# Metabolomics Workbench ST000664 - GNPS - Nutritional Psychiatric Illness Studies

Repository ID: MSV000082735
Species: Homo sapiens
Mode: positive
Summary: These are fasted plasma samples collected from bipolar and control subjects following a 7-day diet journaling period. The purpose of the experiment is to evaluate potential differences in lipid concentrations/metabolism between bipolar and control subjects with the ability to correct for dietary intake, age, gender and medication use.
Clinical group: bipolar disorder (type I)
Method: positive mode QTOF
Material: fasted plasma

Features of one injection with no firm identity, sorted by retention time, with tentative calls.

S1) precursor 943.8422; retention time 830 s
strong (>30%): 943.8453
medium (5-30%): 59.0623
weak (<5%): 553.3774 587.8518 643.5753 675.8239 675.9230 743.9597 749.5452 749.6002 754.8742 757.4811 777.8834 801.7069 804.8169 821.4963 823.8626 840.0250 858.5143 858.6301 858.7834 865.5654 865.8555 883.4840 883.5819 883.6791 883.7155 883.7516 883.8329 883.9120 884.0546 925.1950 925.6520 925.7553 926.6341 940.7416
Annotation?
Best ion formula, uncertain: C59H111N2O6+. This ion alone may not settle the call.

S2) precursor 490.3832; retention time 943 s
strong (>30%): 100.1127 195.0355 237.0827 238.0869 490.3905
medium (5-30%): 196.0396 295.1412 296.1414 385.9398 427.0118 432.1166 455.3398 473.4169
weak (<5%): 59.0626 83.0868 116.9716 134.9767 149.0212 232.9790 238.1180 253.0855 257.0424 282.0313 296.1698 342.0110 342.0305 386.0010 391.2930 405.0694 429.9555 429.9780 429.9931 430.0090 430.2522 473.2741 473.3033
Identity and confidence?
Fragments with one fitting formula: 100.1127 C6H14N+, 83.0868 C6H11+.

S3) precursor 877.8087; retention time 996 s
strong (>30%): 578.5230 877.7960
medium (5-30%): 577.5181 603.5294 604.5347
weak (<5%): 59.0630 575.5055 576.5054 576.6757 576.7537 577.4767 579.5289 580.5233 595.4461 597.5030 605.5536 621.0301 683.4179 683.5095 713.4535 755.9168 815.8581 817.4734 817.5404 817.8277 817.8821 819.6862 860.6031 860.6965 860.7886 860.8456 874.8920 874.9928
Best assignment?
Best ion formula, uncertain: C55H106NO6+. What was isolated is the M+1 isotope of that ion.

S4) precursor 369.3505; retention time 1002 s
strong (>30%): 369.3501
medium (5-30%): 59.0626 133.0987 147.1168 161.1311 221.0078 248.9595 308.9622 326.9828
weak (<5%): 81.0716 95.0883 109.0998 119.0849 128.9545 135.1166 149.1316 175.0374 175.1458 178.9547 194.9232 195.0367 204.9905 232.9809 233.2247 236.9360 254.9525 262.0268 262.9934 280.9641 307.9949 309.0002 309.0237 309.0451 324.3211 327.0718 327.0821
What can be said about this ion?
Fragments with one fitting formula: 147.1168 C11H15+, 135.1166 C10H15+.

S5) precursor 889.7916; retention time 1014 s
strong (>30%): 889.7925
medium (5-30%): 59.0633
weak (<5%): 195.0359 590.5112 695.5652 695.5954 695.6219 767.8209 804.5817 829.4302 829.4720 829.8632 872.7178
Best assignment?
Best ion formula, uncertain: C55H105N2O6+. This ion alone may not settle the call.

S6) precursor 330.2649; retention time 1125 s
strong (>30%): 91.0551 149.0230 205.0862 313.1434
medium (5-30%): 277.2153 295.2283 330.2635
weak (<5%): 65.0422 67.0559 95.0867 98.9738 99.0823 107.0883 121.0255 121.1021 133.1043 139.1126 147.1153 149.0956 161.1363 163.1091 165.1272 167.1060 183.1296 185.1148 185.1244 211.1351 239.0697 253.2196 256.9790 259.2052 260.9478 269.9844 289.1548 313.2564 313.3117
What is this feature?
Ion formula C18H36NO4+; adduct and structure open.

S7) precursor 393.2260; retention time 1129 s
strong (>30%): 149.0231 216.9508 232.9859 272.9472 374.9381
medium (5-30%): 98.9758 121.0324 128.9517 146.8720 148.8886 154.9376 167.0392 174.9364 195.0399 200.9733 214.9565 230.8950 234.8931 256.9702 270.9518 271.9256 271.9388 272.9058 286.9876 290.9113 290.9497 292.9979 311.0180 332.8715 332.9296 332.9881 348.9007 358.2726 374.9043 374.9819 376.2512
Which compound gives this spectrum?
Best ion formula, uncertain: C22H33O6+. Some main peaks are unassigned, so the spectrum may be mixed.

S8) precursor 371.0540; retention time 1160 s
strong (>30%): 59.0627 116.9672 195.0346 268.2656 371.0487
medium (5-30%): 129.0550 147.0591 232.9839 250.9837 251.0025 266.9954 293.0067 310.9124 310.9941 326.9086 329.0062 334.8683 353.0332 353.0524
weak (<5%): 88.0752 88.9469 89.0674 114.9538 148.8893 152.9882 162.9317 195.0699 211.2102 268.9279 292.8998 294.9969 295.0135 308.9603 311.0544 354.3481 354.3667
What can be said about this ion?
Mass differences fit C3H6 to 329.0062, C6H6 to 293.0067.
